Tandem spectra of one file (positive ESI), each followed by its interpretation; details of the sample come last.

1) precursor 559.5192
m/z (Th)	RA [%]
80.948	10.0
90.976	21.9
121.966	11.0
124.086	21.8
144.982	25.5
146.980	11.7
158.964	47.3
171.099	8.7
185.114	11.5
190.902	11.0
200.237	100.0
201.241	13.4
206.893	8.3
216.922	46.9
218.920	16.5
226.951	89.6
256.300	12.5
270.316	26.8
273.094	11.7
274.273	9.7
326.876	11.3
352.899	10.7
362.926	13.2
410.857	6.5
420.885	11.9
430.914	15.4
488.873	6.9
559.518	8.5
Reads as inorganic or metal-containing ion. This scan alone may not settle the call. tR 10.7 min.

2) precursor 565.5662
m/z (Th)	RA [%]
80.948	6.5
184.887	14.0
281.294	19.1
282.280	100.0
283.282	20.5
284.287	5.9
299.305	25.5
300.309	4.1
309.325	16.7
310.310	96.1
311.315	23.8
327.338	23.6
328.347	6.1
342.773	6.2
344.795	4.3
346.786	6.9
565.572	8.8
Fragment formulas: 310.310 C20H40NO+, 282.280 C18H36NO+. Likely N-[2-(hexadecanoylamino)ethyl]octadecanamide, CCCCCCCCCCCCCCCCCC(=O)NCCNC(=O)CCCCCCCCCCCCCCC or a close isomer (C36H72N2O2, [M+H]+). tR 9.3 min.
Structure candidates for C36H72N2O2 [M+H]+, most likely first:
N-[2-(hexadecanoylamino)ethyl]octadecanamide, CCCCCCCCCCCCCCCCCC(=O)NCCNC(=O)CCCCCCCCCCCCCCC: 0.73
not listed: 0.27

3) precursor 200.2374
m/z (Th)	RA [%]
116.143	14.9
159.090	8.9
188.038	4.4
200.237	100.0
Tentative composition C13H30N+. Class: Organonitrogen compounds. tR 11.5 min.

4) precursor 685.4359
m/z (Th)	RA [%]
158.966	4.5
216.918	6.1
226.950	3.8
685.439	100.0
Ion formula C42H63NaO4P+; adduct and structure open. Another ion of the same compound would help confirm this. tR 10.8 min.

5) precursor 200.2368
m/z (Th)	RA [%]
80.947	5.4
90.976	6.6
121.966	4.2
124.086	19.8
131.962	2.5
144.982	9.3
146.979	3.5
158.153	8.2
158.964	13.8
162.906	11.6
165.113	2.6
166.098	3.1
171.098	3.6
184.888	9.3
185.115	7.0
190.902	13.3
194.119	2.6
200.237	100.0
Tentative composition C13H30N+. This scan alone may not settle the call. tR 10.0 min.

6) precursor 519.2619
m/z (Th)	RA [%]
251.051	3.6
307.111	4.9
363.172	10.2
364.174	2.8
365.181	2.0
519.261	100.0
Tentative composition C32H36N2NaO3+. Another ion of the same compound would help confirm this. tR 7.8 min.

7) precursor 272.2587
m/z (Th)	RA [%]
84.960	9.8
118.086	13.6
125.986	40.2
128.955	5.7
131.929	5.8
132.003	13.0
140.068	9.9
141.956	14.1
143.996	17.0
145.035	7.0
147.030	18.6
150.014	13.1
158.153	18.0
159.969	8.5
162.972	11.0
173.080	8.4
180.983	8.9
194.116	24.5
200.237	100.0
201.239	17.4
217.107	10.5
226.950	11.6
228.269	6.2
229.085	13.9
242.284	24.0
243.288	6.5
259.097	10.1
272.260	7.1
Fragments: 228.269 C15H34N+, 200.237 C13H30N+, 158.153 C9H20NO+, 118.086 C5H12NO2+. Tentative composition C16H34NO2+. Some main peaks are unassigned, so the spectrum may be mixed. tR 5.3 min.

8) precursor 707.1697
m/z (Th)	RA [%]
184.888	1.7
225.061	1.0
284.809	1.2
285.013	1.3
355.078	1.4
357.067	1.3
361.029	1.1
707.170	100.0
Reads as siloxane background ion. This scan alone may not settle the call. tR 9.3 min.

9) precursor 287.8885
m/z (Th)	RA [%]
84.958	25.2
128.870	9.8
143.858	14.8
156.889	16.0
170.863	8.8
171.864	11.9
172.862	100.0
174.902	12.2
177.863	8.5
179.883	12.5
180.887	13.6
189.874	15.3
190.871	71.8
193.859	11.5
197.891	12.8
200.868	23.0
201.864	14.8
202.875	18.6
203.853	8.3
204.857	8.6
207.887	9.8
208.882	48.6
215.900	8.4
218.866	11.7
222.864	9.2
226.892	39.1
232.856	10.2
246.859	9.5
Reads as inorganic or metal-containing ion. tR 12.3 min.

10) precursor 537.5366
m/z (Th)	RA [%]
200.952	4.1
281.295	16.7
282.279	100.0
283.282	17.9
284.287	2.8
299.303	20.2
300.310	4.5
Assigned ions: 299.303 C18H39N2O+, 282.279 C18H36NO+, 281.295 C18H37N2+. [M+H]+ of C34H68N2O2; a weak lead is N-[2-(hexadecanoylamino)ethyl]hexadecanamide, CCCCCCCCCCCCCCCC(=O)NCCNC(=O)CCCCCCCCCCCCCCC or something close to it. tR 11.3 min.
Structure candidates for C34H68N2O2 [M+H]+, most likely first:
N-[2-(hexadecanoylamino)ethyl]hexadecanamide, CCCCCCCCCCCCCCCC(=O)NCCNC(=O)CCCCCCCCCCCCCCC: 0.68
not listed: 0.32

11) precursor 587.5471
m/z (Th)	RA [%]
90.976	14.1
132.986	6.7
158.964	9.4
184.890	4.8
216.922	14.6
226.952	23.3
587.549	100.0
Reads as inorganic or metal-containing ion. tR 11.1 min.

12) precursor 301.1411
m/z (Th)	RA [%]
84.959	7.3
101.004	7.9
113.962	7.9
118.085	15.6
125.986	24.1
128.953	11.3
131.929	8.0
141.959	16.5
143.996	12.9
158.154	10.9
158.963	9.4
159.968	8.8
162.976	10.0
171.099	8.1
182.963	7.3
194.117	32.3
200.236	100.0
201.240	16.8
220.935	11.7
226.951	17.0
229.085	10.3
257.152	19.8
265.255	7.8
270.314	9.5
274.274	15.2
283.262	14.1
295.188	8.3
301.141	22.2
Losses from the precursor: CO2 to 257.152. Tentative composition C16H22NaO4+. Another ion of the same compound would help confirm this. Some main peaks are unassigned, so the spectrum may be mixed. tR 7.0 min.

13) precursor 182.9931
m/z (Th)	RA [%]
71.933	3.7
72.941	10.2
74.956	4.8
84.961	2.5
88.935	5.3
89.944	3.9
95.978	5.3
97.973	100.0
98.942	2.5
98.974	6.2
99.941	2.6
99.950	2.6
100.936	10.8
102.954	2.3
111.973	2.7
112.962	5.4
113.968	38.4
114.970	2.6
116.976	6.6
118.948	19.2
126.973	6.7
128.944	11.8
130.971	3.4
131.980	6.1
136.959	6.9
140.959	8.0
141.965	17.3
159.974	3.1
Reads as inorganic or metal-containing ion. tR 12.7 min.

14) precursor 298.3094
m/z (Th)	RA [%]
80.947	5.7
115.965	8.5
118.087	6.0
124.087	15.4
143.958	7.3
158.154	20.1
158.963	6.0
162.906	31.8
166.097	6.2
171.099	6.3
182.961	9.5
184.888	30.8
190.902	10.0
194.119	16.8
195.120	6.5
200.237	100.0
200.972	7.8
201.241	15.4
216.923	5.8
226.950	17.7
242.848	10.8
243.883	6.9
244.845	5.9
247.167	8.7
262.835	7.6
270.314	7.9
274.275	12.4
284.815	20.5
Assigned ions: 270.314 C18H40N+, 200.237 C13H30N+, 158.154 C9H20NO+. Tentative composition C19H40NO+. Some main peaks are unassigned, so the spectrum may be mixed. tR 8.7 min.

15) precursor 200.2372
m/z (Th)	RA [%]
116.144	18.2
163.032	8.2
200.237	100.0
Tentative composition C13H30N+. Class: Organonitrogen compounds. tR 10.8 min.

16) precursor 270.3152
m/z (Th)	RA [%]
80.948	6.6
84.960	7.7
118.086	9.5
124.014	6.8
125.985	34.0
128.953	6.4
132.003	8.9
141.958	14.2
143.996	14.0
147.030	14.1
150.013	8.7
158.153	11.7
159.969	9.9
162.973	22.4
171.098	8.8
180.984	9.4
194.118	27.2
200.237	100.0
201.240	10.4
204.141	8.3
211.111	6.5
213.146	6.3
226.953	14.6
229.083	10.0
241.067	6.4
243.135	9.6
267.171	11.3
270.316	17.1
Ion formula C18H40N+; adduct and structure open. Some main peaks are unassigned, so the spectrum may be mixed. tR 6.2 min.

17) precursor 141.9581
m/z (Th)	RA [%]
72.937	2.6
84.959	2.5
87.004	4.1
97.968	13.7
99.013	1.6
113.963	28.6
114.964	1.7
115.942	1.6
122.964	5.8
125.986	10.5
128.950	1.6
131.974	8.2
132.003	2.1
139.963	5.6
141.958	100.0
Reads as inorganic or metal-containing ion. tR 12.4 min.

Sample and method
Acquired on: maXis
Study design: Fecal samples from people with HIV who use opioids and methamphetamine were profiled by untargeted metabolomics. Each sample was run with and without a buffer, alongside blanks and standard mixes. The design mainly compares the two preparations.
Run type: blank
Method: C18 RP-UHPLC, Bruker maXis Impact
Data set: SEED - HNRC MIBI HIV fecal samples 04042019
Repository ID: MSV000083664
